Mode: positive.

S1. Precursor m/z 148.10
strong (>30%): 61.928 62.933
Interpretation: Reads as inorganic or metal-containing ion. This scan alone may not settle the call. (p = 0.78). tR 585 s.

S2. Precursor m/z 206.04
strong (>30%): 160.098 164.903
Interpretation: Reads as inorganic or metal-containing ion. This scan alone may not settle the call. (p = 0.78). tR 587 s.

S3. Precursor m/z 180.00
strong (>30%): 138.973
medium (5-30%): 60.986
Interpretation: Reads as inorganic or metal-containing ion. This scan alone may not settle the call. (p = 0.78). tR 589 s.

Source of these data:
Organism or sample type: Mus musculus
Mass spectrometer: ABI Sciex 5600 TripleTOF
Study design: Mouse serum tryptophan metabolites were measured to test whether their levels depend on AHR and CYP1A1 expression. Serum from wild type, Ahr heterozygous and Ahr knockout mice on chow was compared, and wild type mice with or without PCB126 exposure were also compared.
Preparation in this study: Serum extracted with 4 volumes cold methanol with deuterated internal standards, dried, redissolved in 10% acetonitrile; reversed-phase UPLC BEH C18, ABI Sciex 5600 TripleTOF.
Genotype: wild type
Treatment: untreated control
Material: serum
This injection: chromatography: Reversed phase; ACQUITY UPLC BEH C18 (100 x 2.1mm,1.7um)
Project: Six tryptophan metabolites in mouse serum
